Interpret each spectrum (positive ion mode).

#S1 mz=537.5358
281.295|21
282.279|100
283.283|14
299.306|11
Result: Tentatively N-[2-(hexadecanoylamino)ethyl]hexadecanamide, CCCCCCCCCCCCCCCC(=O)NCCNC(=O)CCCCCCCCCCCCCCC or a related isomer (C34H68N2O2, [M+H]+). Class: Fatty Acyls. Confidence 0.68. Retention time: 545 s.
Candidates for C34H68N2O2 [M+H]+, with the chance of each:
  0.68 N-[2-(hexadecanoylamino)ethyl]hexadecanamide, CCCCCCCCCCCCCCCC(=O)NCCNC(=O)CCCCCCCCCCCCCCC
  0.32 none of these
Fragment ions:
  281.295: C18H37N2+
  282.279: C18H36NO+
  299.306: C18H39N2O+

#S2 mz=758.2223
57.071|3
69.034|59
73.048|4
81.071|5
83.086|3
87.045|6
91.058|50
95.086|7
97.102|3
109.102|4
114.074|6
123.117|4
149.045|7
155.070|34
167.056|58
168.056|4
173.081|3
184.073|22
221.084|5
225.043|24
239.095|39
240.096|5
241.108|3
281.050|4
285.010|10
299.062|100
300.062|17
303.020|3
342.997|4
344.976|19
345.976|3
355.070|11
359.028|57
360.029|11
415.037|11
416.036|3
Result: Likely siloxane background ion. Confidence 0.95. Retention time: 546 s.

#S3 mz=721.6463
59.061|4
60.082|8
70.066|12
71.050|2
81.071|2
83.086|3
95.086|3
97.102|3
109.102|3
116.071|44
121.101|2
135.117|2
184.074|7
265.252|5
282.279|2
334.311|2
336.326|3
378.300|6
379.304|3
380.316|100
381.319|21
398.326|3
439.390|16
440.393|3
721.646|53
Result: Ranked ion formulas (unconfirmed): C44H85N2O5+ 0.70. Under C44H85N2O5+: peaks explained: 439.390 C26H51N2O3+, 380.316 C23H42NO3+, 378.300 C23H40NO3+, 265.252 C18H33O+, 116.071 C5H10NO2+, 70.066 C4H8N+, 60.082 C3H10N+. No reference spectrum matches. Retention time: 549 s.

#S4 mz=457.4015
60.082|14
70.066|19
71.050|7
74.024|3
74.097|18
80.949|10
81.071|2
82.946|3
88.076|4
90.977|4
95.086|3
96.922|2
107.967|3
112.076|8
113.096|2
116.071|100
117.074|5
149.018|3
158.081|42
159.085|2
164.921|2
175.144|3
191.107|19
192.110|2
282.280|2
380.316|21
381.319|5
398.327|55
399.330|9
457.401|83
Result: Fragments with one fitting formula: 116.071 C5H10NO2+, 74.097 C4H12N+, 71.050 C4H7O+, 70.066 C4H8N+, 60.082 C3H10N+. Often a marker: 70.066 (proline immonium); isomers are possible. Ranked ion formulas (unconfirmed): C26H53N2O4+ 0.27. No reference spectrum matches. Retention time: 550 s.

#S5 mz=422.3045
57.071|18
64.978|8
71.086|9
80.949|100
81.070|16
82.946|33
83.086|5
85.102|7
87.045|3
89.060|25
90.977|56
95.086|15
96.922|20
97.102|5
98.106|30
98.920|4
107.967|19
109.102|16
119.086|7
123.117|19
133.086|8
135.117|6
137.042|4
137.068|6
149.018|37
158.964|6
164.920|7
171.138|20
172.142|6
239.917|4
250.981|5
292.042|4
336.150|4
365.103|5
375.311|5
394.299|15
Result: Fragments with one fitting formula: 135.117 C10H15+, 119.086 C9H11+, 109.102 C8H13+, 97.102 C7H13+, 95.086 C7H11+, 89.060 C4H9O2+, 85.102 C6H13+, 81.070 C6H9+, 71.086 C5H11+, 57.071 C4H9+. Often a marker: 89.060 (polyethylene glycol unit); isomers are possible. Formula: undetermined. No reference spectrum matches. Retention time: 552 s.

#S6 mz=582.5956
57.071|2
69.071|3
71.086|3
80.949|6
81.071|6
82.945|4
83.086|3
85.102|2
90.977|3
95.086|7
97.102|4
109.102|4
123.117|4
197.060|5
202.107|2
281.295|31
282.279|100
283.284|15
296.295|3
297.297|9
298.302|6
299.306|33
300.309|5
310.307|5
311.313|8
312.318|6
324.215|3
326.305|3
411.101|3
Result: Fragments with one fitting formula: 95.086 C7H11+, 81.071 C6H9+. Formula: undetermined. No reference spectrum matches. Retention time: 552 s.

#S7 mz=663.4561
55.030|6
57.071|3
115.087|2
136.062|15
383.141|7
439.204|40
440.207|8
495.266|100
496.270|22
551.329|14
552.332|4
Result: Likely Tris(2,4-di-tert-butylphenyl)phosphate, CC(C)(C)c1ccc(OP(=O)(Oc2ccc(C(C)(C)C)cc2C(C)(C)C)Oc2ccc(C(C)(C)C)cc2C(C)(C)C)c(C(C)(C)C)c1 (C42H63O4P, [M+H]+). Class: Organic phosphoric acids and derivatives. Confidence 0.81. Retention time: 552 s.
Candidates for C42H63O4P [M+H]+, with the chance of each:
  0.81 Tris(2,4-di-tert-butylphenyl)phosphate, CC(C)(C)c1ccc(OP(=O)(Oc2ccc(C(C)(C)C)cc2C(C)(C)C)Oc2ccc(C(C)(C)C)cc2C(C)(C)C)c(C(C)(C)C)c1
  0.19 none of these
Fragment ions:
  383.141: C22H24O4P+
  439.204: C26H32O4P+
  495.266: C30H40O4P+
  551.329: C34H48O4P+

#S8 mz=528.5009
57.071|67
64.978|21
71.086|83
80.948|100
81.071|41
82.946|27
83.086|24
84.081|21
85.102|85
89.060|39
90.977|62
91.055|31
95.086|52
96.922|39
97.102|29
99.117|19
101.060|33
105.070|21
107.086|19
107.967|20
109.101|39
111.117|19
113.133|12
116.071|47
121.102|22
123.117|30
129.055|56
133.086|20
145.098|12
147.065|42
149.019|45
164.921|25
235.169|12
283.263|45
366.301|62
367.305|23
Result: Ion formula probably C32H66NO4+. The call may need more than this one scan. Confidence 0.51. Retention time: 553 s.
Fragment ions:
  57.071: C4H9+
  71.086: C5H11+
  81.071: C6H9+
  83.086: C6H11+
  85.102: C6H13+
  91.055: C7H7+
  95.086: C7H11+
  97.102: C7H13+
  99.117: C7H15+
  101.060: C5H9O2+
  105.070: C8H9+
  107.086: C8H11+
  109.101: C8H13+
  111.117: C8H15+
  113.133: C8H17+
  121.102: C9H13+
  129.055: C6H9O3+
  147.065: C6H11O4+
  235.169: C15H23O2+
  283.263: C18H35O2+

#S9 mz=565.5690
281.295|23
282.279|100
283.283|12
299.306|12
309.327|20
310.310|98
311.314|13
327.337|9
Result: Likely N-[2-(hexadecanoylamino)ethyl]octadecanamide, CCCCCCCCCCCCCCCCCC(=O)NCCNC(=O)CCCCCCCCCCCCCCC or a close isomer (C36H72N2O2, [M+H]+). Class: Fatty Acyls. Confidence 0.73. Retention time: 554 s.
Candidates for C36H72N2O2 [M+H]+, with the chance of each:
  0.73 N-[2-(hexadecanoylamino)ethyl]octadecanamide, CCCCCCCCCCCCCCCCCC(=O)NCCNC(=O)CCCCCCCCCCCCCCC
  0.27 none of these
Fragment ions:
  281.295: C18H37N2+
  282.279: C18H36NO+
  299.306: C18H39N2O+
  309.327: C20H41N2+
  310.310: C20H40NO+
  327.337: C20H43N2O+

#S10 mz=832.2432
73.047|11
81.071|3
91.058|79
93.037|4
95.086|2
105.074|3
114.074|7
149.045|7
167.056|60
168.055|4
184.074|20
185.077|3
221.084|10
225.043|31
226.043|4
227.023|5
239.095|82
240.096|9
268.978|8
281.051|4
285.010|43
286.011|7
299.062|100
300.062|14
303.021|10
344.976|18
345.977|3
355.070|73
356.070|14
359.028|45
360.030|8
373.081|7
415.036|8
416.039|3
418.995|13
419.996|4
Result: Likely siloxane background ion. Confidence 0.95. Retention time: 554 s.

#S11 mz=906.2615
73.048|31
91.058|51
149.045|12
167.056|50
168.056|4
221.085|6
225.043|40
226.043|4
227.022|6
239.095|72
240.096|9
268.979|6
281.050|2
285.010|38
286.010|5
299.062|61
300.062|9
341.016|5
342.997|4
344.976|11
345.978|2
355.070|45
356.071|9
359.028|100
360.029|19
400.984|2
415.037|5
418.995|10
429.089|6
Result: Likely siloxane background ion. Confidence 0.95. Retention time: 555 s.

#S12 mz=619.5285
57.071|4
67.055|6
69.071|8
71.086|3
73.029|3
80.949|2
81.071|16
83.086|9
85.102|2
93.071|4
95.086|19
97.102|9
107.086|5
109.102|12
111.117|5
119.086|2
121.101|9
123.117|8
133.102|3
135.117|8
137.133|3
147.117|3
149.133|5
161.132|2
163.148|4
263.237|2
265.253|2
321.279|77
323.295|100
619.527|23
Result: Likely formula C37H72O5 ([M+Na]+, ion C37H72NaO5+). Class: Glycerolipids. This scan alone may not settle the call. Confidence 0.84. Retention time: 555 s.
Fragment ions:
  67.055: C5H7+
  69.071: C5H9+
  81.071: C6H9+
  83.086: C6H11+
  95.086: C7H11+
  97.102: C7H13+
  107.086: C8H11+
  109.102: C8H13+
  111.117: C8H15+
  121.101: C9H13+
  135.117: C10H15+
  149.133: C11H17+
  619.527: C37H72NaO5+ precursor

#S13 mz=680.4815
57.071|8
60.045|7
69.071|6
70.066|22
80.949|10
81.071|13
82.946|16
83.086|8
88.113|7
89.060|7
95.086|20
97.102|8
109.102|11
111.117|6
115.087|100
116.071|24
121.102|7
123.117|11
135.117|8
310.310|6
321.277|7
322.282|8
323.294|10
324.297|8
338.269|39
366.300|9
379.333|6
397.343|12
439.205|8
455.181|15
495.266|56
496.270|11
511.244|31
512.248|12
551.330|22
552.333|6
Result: Ion formula probably C42H67NO4P+. This ion alone may not settle the call. Retention time: 556 s.

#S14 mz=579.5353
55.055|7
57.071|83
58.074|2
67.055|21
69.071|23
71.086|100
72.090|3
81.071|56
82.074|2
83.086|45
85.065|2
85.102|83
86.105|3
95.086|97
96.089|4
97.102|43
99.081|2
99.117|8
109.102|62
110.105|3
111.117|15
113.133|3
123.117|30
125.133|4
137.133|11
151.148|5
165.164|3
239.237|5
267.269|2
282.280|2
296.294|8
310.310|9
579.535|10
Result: Likely formula C37H72O5 ([M+H-H2O]+, ion C37H71O4+). Class: Glycerolipids. Confidence 0.86. Retention time: 556 s.
Fragment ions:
  55.055: C4H7+
  57.071: C4H9+
  67.055: C5H7+
  69.071: C5H9+
  71.086: C5H11+
  81.071: C6H9+
  83.086: C6H11+
  85.102: C6H13+
  95.086: C7H11+
  97.102: C7H13+
  99.117: C7H15+
  109.102: C8H13+
  111.117: C8H15+
  125.133: C9H17+
  137.133: C10H17+
  151.148: C11H19+
  239.237: C16H31O+
  579.535: C37H71O4+ precursor

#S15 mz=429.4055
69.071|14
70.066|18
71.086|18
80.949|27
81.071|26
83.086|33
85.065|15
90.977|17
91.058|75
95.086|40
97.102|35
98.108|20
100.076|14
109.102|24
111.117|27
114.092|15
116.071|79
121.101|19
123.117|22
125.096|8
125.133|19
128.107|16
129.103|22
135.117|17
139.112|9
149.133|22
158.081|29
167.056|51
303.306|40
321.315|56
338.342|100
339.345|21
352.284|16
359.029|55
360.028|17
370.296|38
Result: Mass differences fit C3H9NO2 to 338.342. Fragments with one fitting formula: 149.133 C11H17+, 135.117 C10H15+, 129.103 C6H13N2O+, 125.133 C9H17+, 121.101 C9H13+, 116.071 C5H10NO2+, 114.092 C6H12NO+, 111.117 C8H15+, 109.102 C8H13+, 100.076 C5H10NO+, 97.102 C7H13+, 95.086 C7H11+, 85.065 C5H9O+, 83.086 C6H11+, 81.071 C6H9+, 71.086 C5H11+, 70.066 C4H8N+, 69.071 C5H9+. Often a marker: 70.066 (proline immonium); isomers are possible. Formula: undetermined. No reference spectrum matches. Retention time: 557 s.

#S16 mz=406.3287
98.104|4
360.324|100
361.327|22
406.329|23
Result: Likely formula C23H45NO3 ([M+Na]+, ion C23H45NNaO3+). This ion alone may not settle the call. Confidence 0.84. Retention time: 561 s.
Fragment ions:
  360.324: C22H43NNaO+ (CH2O2 lost)
  406.329: C23H45NNaO3+ precursor

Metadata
Sample origin: Mus musculus
Instrument: Q Exactive Plus
Sample: material: cells; treatment: imidacloprid; strain: Neuro-2a
Study: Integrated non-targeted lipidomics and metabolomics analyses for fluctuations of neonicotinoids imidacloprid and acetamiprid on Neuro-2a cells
